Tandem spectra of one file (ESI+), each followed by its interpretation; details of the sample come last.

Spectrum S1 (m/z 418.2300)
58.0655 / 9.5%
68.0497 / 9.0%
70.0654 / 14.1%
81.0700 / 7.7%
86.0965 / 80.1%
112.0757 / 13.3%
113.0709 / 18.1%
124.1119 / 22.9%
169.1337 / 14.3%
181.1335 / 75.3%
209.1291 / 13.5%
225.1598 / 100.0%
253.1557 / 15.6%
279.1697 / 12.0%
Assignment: Fragments with one fitting formula: 169.1337 C9H17N2O+, 124.1119 C8H14N+, 113.0709 C5H9N2O+, 112.0757 C6H10NO+, 86.0965 C5H12N+, 81.0700 C6H9+, 70.0654 C4H8N+, 68.0497 C4H6N+, 58.0655 C3H8N+. Observed at 253 s.

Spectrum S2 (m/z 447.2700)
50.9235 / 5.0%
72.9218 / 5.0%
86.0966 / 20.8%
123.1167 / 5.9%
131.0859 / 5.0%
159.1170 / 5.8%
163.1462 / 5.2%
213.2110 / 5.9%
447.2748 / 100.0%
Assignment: Fragments with one fitting formula: 159.1170 C12H15+, 131.0859 C10H11+, 123.1167 C9H15+, 86.0966 C5H12N+. Candidate ion formulas, none certain: C21H39N2O8+ 0.14. Observed at 246 s.

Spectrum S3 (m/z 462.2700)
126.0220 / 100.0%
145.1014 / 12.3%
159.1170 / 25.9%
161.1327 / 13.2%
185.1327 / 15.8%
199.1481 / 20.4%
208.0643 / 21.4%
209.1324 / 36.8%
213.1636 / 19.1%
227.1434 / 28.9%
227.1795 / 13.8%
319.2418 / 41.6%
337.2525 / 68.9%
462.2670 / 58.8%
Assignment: Fragments with one fitting formula: 161.1327 C12H17+, 159.1170 C12H15+, 145.1014 C11H13+. Observed at 272 s.

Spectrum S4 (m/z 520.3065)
70.0653 / 7.7% C4H8N+
86.0965 / 19.0% C5H12N+
126.0220 / 21.6% C2H8NO3S+
134.9489 / 6.4%
148.0038 / 100.0%
166.8022 / 5.4%
260.7849 / 5.4%
272.1255 / 5.4% C14H19NNaO3+
333.0340 / 4.8%
395.2543 / 22.4%
476.3901 / 5.7%
484.2493 / 8.9%
502.2566 / 8.8%
520.3093 / 54.3% C27H47NNaO5S+ (precursor)
Assignment: Tentative composition C27H47NNaO5S+. This scan alone may not settle the call. Observed at 257 s.

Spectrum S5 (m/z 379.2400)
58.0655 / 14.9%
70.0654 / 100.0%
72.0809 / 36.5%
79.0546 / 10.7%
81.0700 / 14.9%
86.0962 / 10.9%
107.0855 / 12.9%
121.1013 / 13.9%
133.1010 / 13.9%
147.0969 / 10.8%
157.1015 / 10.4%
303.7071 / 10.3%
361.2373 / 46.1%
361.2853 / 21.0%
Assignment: Fragments with one fitting formula: 157.1015 C12H13+, 133.1010 C10H13+, 121.1013 C9H13+, 107.0855 C8H11+, 86.0962 C5H12N+, 81.0700 C6H9+, 79.0546 C6H7+, 72.0809 C4H10N+, 70.0654 C4H8N+, 58.0655 C3H8N+. Observed at 249 s.

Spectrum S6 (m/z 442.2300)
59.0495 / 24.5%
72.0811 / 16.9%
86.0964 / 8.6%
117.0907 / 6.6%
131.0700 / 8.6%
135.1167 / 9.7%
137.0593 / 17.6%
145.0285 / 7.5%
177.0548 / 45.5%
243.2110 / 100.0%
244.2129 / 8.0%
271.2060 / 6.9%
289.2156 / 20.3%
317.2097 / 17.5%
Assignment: Fragments with one fitting formula: 135.1167 C10H15+, 86.0964 C5H12N+, 72.0811 C4H10N+, 59.0495 C3H7O+. Observed at 249 s.

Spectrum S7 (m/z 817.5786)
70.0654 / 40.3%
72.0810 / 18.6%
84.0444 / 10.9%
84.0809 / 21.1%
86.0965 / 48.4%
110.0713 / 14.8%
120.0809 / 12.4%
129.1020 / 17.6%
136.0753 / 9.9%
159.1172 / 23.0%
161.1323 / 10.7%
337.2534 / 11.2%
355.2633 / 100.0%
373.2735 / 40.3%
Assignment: Fragments with one fitting formula: 161.1323 C12H17+, 159.1172 C12H15+, 129.1020 C6H13N2O+, 120.0809 C8H10N+, 110.0713 C5H8N3+, 86.0965 C5H12N+, 84.0809 C5H10N+, 84.0444 C4H6NO+, 72.0810 C4H10N+, 70.0654 C4H8N+. Observed at 266 s.

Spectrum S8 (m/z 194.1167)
58.0656 / 20.1% C3H8N+
107.0489 / 2.8% C7H7O+ loss of C4H9NO
135.0439 / 67.6% C8H7O2+ loss of C3H9N
194.1175 / 100.0% C11H16NO2+ (precursor)
Assignment: [M]+ of C11H16NO2; best candidate, uncertain: (4-carboxyphenyl)methyl-trimethylazanium, C[N+](C)(C)Cc1ccc(C(=O)O)cc1. Observed at 249 s.
Chance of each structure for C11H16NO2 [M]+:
  (4-carboxyphenyl)methyl-trimethylazanium, C[N+](C)(C)Cc1ccc(C(=O)O)cc1: 58%
  (3-carboxyphenyl)methyl-trimethylazanium, C[N+](C)(C)Cc1cccc(C(=O)O)c1: 6%
  not listed: 36%

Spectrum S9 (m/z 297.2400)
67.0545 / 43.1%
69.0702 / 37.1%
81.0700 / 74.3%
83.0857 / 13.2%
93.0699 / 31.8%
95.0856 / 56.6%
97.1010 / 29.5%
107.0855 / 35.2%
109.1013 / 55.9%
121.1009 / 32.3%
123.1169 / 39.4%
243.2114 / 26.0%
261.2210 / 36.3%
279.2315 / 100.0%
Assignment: Fragments with one fitting formula: 97.1010 C7H13+, 95.0856 C7H11+, 93.0699 C7H9+, 83.0857 C6H11+, 81.0700 C6H9+, 69.0702 C5H9+, 67.0545 C5H7+. Observed at 256 s.

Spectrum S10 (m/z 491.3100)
82.0654 / 9.7% C5H8N+
84.0809 / 100.0% C5H10N+
86.0966 / 30.3% C5H12N+
100.1122 / 12.1% C6H14N+
128.0702 / 20.8% C6H10NO2+
128.1070 / 12.3% C7H14NO+
130.0864 / 43.9% C6H12NO2+
166.1592 / 21.6% C11H20N+
183.1857 / 18.8% C11H23N2+
255.1702 / 26.7% C13H23N2O3+
327.1929 / 17.6% C16H27N2O5+
405.2383 / 11.8% C22H33N2O5+ loss of C5H10O
473.3014 / 70.0% C27H41N2O5+ loss of H2O
474.3032 / 9.4%
Assignment: Tentative composition C27H43N2O6+. Observed at 273 s.

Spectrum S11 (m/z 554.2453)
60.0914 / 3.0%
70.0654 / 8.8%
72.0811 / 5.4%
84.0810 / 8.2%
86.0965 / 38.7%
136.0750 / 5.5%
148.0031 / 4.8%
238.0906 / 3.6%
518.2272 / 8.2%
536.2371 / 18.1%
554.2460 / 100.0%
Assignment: Precursor loses H2O to 536.2371. Fragments with one fitting formula: 86.0965 C5H12N+, 84.0810 C5H10N+, 72.0811 C4H10N+, 70.0654 C4H8N+. Observed at 247 s.

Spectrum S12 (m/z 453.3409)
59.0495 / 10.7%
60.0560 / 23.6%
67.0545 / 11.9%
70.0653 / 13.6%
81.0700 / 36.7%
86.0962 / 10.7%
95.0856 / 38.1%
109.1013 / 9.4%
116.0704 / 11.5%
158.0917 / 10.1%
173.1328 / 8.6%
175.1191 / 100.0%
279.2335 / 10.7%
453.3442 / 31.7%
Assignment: Fragments with one fitting formula: 173.1328 C13H17+, 116.0704 C5H10NO2+, 109.1013 C8H13+, 95.0856 C7H11+, 86.0962 C5H12N+, 81.0700 C6H9+, 70.0653 C4H8N+, 67.0545 C5H7+, 59.0495 C3H7O+. Observed at 260 s.

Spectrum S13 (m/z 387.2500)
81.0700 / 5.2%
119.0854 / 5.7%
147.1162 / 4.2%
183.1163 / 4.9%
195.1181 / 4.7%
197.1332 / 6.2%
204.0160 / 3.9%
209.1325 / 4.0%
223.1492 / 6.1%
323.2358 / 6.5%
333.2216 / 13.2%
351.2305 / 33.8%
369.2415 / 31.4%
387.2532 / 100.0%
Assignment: Precursor loses 2 H2O to 351.2305. Fragments with one fitting formula: 147.1162 C11H15+, 119.0854 C9H11+, 81.0700 C6H9+. Observed at 262 s.

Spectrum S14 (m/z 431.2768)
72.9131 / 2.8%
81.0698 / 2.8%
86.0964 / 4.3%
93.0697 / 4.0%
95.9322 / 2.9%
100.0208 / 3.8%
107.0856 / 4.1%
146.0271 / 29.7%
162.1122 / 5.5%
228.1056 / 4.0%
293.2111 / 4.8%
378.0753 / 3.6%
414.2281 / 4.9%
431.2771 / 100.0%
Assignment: Fragments with one fitting formula: 107.0856 C8H11+, 93.0697 C7H9+, 86.0964 C5H12N+, 81.0698 C6H9+. Observed at 257 s.

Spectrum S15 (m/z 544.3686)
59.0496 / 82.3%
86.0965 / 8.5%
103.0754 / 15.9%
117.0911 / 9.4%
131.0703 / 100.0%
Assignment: Fragments with one fitting formula: 131.0703 C6H11O3+, 117.0911 C6H13O2+, 103.0754 C5H11O2+, 86.0965 C5H12N+, 59.0496 C3H7O+. Observed at 258 s.

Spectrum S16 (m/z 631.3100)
70.0654 / 49.1% C4H8N+
72.0811 / 65.0% C4H10N+
74.0602 / 9.0% C3H8NO+
84.0444 / 18.2% C4H6NO+
84.0809 / 10.9% C5H10N+
86.0965 / 100.0% C5H12N+
110.0713 / 19.2%
120.0805 / 31.1% C8H10N+
132.0421 / 10.2%
202.0836 / 41.7%
204.0629 / 23.2%
205.0708 / 17.1%
325.1524 / 26.8%
329.1470 / 90.6%
Assignment: C30H51N2O8S2+; most likely C30H50N2O8S2 as [M+H]+. No structure assigned. This scan alone may not settle the call. Observed at 244 s.
Chance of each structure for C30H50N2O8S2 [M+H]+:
  CC(CCC(=O)NC(CSSCC(N)C(=O)O)C(=O)O)C1CCC2C3C(O)CC4CC(O)CCC4(C)C3CC(O)C12C (in silico): 16%
  not listed: 84%

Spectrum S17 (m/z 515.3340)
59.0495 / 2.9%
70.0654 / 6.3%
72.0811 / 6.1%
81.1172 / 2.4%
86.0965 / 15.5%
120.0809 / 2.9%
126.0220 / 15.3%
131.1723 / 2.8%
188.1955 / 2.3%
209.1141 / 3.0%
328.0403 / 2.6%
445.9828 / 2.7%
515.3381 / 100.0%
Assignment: Fragments with one fitting formula: 120.0809 C8H10N+, 86.0965 C5H12N+, 72.0811 C4H10N+, 70.0654 C4H8N+, 59.0495 C3H7O+. Observed at 259 s.

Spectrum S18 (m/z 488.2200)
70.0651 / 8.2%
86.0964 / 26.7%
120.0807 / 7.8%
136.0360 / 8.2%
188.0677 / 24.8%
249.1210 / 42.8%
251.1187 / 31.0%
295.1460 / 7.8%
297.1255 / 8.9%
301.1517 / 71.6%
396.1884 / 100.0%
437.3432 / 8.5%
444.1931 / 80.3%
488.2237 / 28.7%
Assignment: Fragments with one fitting formula: 120.0807 C8H10N+, 86.0964 C5H12N+, 70.0651 C4H8N+. Observed at 254 s.

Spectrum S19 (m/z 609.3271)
70.0652 / 8.5% C4H8N+
84.0445 / 6.4% C4H6NO+
84.0810 / 6.4% C5H10N+
86.0964 / 23.5% C5H12N+
120.0806 / 7.8% C8H10N+
124.0759 / 10.1% C7H10NO+
180.1020 / 100.0% C10H14NO2+
181.1054 / 8.3%
303.1697 / 34.8% C17H23N2O3+
304.1734 / 6.7%
Assignment: Tentative composition C33H45N4O7+. Observed at 244 s.

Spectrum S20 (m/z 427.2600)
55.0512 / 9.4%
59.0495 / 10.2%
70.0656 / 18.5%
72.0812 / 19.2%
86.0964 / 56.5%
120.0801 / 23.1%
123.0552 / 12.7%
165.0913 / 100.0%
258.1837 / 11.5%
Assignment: Fragments with one fitting formula: 123.0552 C6H7N2O+, 120.0801 C8H10N+, 86.0964 C5H12N+, 72.0812 C4H10N+, 70.0656 C4H8N+, 59.0495 C3H7O+. Candidate ion formulas, none certain: C25H35N2O4+ 0.21. Observed at 248 s.

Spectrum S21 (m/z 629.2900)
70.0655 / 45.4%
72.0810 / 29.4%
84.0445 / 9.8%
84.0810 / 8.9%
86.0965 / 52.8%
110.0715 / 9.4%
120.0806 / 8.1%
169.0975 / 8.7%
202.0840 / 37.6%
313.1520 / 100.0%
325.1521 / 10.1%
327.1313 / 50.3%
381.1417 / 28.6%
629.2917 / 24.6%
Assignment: Fragments with one fitting formula: 169.0975 C8H13N2O2+, 120.0806 C8H10N+, 110.0715 C5H8N3+, 86.0965 C5H12N+, 84.0810 C5H10N+, 84.0445 C4H6NO+, 72.0810 C4H10N+, 70.0655 C4H8N+. Observed at 264 s.

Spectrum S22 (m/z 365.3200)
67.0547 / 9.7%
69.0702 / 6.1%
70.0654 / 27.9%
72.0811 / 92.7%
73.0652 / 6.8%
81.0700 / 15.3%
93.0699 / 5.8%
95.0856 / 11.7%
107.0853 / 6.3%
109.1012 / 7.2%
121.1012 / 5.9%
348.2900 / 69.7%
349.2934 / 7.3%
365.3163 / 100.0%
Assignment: Fragments with one fitting formula: 121.1012 C9H13+, 109.1012 C8H13+, 107.0853 C8H11+, 95.0856 C7H11+, 93.0699 C7H9+, 81.0700 C6H9+, 73.0652 C4H9O+, 72.0811 C4H10N+, 70.0654 C4H8N+, 69.0702 C5H9+, 67.0547 C5H7+. Observed at 271 s.

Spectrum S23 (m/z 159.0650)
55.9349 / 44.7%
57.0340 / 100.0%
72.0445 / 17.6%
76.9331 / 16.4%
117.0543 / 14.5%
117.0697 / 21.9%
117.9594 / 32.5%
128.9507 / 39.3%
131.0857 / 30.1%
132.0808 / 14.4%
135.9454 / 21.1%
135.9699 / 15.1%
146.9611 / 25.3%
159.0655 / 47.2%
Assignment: C7H11O4+; most likely C7H10O4 as [M+H]+. No structure assigned. Observed at 252 s.

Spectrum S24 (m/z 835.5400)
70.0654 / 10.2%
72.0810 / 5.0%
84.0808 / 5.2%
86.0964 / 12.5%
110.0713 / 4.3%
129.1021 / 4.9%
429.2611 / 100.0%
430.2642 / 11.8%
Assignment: Fragments with one fitting formula: 86.0964 C5H12N+, 84.0808 C5H10N+, 70.0654 C4H8N+. Observed at 272 s.

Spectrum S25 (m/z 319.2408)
81.0700 / 6.0% C6H9+
95.0856 / 7.3% C7H11+
107.0857 / 5.9% C8H11+
121.1011 / 6.0% C9H13+
159.1168 / 14.9% C12H15+
197.1323 / 6.9% C15H17+
209.1325 / 16.5% C16H17+
211.1483 / 10.7% C16H19+
223.1482 / 19.2% C17H19+ loss of C7H12
225.1635 / 6.0% C17H21+ loss of C7H10
237.1635 / 9.0% C18H21+ loss of C6H10
249.1631 / 6.1% C19H21+ loss of C5H10
263.1791 / 14.6% C20H23+ loss of C4H8
319.2421 / 100.0% C24H31+ (precursor)
Assignment: Tentative composition C24H31+. This scan alone may not settle the call. Observed at 263 s.

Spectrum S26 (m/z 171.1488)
55.0547 / 11.5% C4H7+
72.0447 / 71.4% C3H6NO+ loss of C6H13N
83.0857 / 22.5% C6H11+ loss of C3H8N2O
89.0710 / 100.0% C3H9N2O+ loss of C6H10
125.9610 / 6.8%
130.9665 / 15.0%
148.9774 / 27.4%
171.1494 / 96.3% C9H19N2O+ (precursor)
Assignment: C9H19N2O+; most likely C9H18N2O as [M+H]+. No structure assigned. Observed at 255 s.
Chance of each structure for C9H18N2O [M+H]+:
  3-Cyclohexyl-1,1-dimethylurea, CN(C)C(=O)NC1CCCCC1: 28%
  not listed: 72%

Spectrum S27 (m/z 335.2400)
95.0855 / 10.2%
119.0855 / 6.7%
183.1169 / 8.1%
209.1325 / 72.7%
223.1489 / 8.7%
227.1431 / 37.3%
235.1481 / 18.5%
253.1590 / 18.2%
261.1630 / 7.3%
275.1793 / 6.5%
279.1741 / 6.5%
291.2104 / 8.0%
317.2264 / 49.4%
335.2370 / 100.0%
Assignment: Fragments with one fitting formula: 119.0855 C9H11+, 95.0855 C7H11+. Observed at 271 s.

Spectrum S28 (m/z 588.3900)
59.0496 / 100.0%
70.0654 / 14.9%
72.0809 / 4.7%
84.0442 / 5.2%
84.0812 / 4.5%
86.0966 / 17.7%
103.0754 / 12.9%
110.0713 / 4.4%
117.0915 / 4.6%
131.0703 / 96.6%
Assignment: Fragments with one fitting formula: 131.0703 C6H11O3+, 103.0754 C5H11O2+, 86.0966 C5H12N+, 84.0442 C4H6NO+, 70.0654 C4H8N+, 59.0496 C3H7O+. Observed at 263 s.

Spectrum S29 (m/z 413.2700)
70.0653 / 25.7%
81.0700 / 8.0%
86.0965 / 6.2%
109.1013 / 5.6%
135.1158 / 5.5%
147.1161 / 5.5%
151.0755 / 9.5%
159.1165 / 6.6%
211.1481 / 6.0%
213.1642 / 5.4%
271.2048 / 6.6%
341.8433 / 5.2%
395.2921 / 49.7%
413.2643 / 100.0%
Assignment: Fragments with one fitting formula: 159.1165 C12H15+, 109.1013 C8H13+, 86.0965 C5H12N+, 81.0700 C6H9+, 70.0653 C4H8N+. Observed at 256 s.

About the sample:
Sample origin: Mus musculus
Acquired on: Q Exactive
Method: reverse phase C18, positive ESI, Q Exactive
Extract: methanol-water (1:1)
Material: caecum
Study: ABX 3D Mouse Plates 1-16
Keywords: 3DMouse
